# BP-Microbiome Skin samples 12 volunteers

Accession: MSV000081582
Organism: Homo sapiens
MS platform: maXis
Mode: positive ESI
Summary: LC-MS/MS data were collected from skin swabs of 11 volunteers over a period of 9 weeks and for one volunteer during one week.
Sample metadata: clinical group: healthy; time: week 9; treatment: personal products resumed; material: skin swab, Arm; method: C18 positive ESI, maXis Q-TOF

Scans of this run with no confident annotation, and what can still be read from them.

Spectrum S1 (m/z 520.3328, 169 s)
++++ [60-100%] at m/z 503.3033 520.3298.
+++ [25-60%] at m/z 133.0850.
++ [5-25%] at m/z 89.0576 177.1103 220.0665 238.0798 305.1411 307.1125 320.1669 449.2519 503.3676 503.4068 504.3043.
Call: [M+NH4]+ of C22H46O12, probably undecaethylene glycol, OCCOCCOCCOCCOCCOCCOCCOCCOCCOCCOCCO. A better scan would help confirm this.
Possible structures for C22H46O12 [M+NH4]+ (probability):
undecaethylene glycol, OCCOCCOCCOCCOCCOCCOCCOCCOCCOCCOCCO: 0.78
none of these: 0.22
Assigned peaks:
133.0850 C6H13O3+ from *CCOCCOCCO
503.3033 C22H47O12+
520.3298 C22H50NO12+ precursor

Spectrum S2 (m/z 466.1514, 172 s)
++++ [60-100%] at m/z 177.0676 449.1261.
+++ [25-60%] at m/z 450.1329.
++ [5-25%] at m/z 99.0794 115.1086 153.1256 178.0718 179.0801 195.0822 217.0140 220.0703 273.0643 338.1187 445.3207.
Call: Precursor loses NH3 to 449.1261. Formula candidates: C17H28N3O10S+, score 0.11.

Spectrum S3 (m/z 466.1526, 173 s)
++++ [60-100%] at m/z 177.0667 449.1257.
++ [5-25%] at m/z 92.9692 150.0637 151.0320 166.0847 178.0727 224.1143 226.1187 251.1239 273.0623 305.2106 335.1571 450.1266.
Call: Precursor loses NH3 to 449.1257. Formula candidates: C17H28N3O10S+, score 0.11.

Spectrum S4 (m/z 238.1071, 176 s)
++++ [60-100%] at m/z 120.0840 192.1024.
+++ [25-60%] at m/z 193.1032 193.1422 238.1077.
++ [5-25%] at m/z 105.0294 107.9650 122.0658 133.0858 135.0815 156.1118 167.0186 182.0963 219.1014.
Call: [M+H]+ of C12H15NO4; a weak lead is N-lactoyl-phenylalanine, CC(O)C(=O)NC(Cc1ccccc1)C(=O)O or something close to it. Much of the strong signal is not assigned to this ion.

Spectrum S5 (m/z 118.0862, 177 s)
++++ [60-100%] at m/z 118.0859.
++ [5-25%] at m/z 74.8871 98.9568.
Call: Tentative composition C5H12NO2+. A better scan would help confirm this.

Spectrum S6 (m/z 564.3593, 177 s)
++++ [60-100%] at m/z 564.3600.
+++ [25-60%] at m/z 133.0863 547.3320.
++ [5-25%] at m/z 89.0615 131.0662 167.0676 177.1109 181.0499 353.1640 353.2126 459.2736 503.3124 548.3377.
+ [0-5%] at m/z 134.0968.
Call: [M+NH4]+ of C24H50O13, probably dodecaethylene glycol, OCCOCCOCCOCCOCCOCCOCCOCCOCCOCCOCCOCCO. A better scan would help confirm this.
Possible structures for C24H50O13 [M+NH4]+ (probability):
dodecaethylene glycol, OCCOCCOCCOCCOCCOCCOCCOCCOCCOCCOCCOCCO: 0.78
none of these: 0.22
Assigned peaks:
133.0863 C6H13O3+ from *CCOCCOCCO
177.1109 C8H17O4+ from *CCOCCOCCOCCO
181.0499 C9H9O4+
547.3320 C24H51O13+
564.3600 C24H54NO13+ precursor

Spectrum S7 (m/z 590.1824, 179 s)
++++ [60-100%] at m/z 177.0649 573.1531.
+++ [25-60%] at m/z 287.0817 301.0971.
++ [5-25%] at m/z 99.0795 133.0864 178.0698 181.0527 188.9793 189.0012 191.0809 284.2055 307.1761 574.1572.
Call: Precursor loses NH3 to 573.1531. Formula candidates: C27H32N3O10S+, score 0.11; C21H33N3NaO15+, score 0.09.

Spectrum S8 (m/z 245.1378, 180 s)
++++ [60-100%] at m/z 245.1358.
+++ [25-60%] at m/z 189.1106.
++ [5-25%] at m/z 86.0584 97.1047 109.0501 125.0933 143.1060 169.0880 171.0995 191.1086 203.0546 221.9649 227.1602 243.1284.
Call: Tentative composition C12H21O5+. A better scan would help confirm this.

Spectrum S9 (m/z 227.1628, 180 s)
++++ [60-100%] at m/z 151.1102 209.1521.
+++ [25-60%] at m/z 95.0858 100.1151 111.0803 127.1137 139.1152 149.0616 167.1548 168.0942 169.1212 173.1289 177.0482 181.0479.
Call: Composition C13H23O3+; not identified further. A better scan would help confirm this. Much of the strong signal is not assigned to this ion.

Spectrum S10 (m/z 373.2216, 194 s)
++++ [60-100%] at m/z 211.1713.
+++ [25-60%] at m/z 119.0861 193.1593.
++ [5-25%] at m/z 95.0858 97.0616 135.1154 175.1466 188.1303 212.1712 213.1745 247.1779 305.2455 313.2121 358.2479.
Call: Composition C19H33O7+; not identified further. Much of the strong signal is not assigned to this ion.

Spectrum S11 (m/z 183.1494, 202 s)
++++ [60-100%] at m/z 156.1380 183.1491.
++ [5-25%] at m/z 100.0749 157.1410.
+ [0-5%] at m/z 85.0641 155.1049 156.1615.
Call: Ion C10H19N2O+, likely [M+H]+ of C10H18N2O; structure open. A better scan would help confirm this.
Assigned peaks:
100.0749 C5H10NO+
156.1380 C9H18NO+
183.1491 C10H19N2O+ precursor

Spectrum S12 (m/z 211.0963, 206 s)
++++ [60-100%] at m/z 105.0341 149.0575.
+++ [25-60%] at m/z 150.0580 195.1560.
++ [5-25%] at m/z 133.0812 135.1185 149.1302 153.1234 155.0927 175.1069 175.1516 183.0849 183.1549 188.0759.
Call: Tentative composition C11H15O4+. Much of the strong signal is not assigned to this ion.

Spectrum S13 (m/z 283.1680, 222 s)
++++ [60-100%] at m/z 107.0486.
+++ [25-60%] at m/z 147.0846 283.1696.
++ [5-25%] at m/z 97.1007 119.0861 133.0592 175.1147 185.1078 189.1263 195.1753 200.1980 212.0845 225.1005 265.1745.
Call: Tentative composition C19H23O2+. A better scan would help confirm this. Much of the strong signal is not assigned to this ion.

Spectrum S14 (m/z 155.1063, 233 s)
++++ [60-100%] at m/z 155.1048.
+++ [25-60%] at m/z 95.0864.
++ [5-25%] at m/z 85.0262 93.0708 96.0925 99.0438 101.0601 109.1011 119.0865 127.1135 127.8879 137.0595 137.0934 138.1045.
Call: Precursor loses CH2O2 to 109.1011, C4H8 to 99.0438. Fragments with one fitting formula: 109.1011 C8H13+, 95.0864 C7H11+, 93.0708 C7H9+.

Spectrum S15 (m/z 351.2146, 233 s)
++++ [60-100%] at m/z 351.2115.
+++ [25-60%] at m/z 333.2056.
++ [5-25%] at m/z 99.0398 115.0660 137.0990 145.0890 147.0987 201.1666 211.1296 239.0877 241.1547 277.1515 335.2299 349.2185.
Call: Precursor loses H2O to 333.2056.

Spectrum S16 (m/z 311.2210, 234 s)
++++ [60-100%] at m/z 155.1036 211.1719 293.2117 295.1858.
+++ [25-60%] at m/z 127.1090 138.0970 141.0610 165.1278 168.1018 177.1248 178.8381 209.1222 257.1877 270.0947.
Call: Tentative composition C18H31O4+. A better scan would help confirm this. Much of the strong signal is not assigned to this ion.

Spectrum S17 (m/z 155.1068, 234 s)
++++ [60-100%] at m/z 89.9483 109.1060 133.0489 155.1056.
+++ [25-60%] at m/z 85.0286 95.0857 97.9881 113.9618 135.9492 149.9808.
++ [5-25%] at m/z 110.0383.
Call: Ion C9H15O2+, likely [M+H]+ of C9H14O2; structure open. Much of the strong signal is not assigned to this ion.

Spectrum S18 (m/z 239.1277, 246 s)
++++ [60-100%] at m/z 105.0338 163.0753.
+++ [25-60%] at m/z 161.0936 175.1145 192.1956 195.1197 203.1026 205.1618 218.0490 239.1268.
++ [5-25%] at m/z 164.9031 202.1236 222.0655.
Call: Composition C13H19O4+; not identified further. A better scan would help confirm this.

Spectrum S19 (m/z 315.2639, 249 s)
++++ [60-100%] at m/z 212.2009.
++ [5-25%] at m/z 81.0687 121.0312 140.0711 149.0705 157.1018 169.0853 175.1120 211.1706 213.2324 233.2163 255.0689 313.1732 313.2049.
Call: Tentatively 2-[3-(decanoylamino)propyl-dimethylazaniumyl]acetate, CCCCCCCCCC(=O)NCCC[N+](C)(C)CC(=O)[O-] (C17H34N2O3, [M+H]+). A better scan would help confirm this.
Possible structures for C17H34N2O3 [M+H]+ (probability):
2-[3-(decanoylamino)propyl-dimethylazaniumyl]acetate, CCCCCCCCCC(=O)NCCC[N+](C)(C)CC(=O)[O-]: 0.62
none of these: 0.38
Assigned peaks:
81.0687 C6H9+
140.0711 C7H10NO2+
157.1018 C12H13+
169.0853 C9H13O3+
211.1706 C13H23O2+
212.2009 C13H26NO+
213.2324 C13H29N2+

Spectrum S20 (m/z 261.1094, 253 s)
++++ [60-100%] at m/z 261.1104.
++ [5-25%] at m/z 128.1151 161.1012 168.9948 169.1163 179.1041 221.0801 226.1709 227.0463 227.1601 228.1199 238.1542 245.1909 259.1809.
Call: Tentative composition C13H18NaO4+. A better scan would help confirm this.

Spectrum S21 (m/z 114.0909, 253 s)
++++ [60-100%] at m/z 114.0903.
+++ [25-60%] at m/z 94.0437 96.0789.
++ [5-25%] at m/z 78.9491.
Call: Tentative composition C6H12NO+.

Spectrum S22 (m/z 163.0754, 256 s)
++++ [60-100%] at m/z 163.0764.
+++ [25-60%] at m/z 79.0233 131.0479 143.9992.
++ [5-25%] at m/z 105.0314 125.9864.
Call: Tentative composition C10H11O2+.

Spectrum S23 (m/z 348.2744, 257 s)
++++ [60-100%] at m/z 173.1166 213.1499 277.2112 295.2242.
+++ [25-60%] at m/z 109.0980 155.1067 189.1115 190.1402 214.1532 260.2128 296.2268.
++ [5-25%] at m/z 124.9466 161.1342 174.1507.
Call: Tentative composition C18H38NO5+. Much of the strong signal is not assigned to this ion.

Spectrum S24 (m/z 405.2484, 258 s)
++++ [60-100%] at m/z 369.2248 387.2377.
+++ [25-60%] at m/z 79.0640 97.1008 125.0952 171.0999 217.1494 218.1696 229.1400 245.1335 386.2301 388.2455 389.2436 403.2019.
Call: Tentative composition C21H35F2O5+. A better scan would help confirm this.

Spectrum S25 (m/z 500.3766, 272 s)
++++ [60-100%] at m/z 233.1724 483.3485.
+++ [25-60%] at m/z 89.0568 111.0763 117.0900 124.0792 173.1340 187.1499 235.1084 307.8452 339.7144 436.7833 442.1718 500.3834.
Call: Tentative composition C24H54NO9+. The call may need more than this one scan. Much of the strong signal is not assigned to this ion.

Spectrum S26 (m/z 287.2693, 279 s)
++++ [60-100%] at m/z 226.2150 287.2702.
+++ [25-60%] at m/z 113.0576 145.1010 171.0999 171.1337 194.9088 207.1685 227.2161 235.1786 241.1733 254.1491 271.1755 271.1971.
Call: Tentative composition C16H35N2O2+. A better scan would help confirm this. Much of the strong signal is not assigned to this ion.

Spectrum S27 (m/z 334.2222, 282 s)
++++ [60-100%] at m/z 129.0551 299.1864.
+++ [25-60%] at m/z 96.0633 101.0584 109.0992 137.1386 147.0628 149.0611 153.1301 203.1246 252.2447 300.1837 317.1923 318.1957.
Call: Tentative composition C16H32NO6+. Another ion of the same compound would help confirm this. Much of the strong signal is not assigned to this ion.

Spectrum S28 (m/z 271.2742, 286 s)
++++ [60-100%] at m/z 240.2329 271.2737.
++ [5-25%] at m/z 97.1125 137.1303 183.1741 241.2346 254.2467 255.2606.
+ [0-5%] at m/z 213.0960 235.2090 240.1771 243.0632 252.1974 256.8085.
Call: [M+H]+ of C16H34N2O; a weak lead is putrescine-C12:0, CCCCCCCCCCCC(=O)NCCCCN or something close to it. A better scan would help confirm this.
Assigned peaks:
183.1741 C12H23O+
240.2329 C15H30NO+
254.2467 C16H32NO+
271.2737 C16H35N2O+ precursor

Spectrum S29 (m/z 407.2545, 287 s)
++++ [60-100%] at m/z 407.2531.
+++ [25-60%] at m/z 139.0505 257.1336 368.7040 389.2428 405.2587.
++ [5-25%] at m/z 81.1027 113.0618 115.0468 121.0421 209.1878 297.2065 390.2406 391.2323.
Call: Precursor loses H2O to 389.2428.
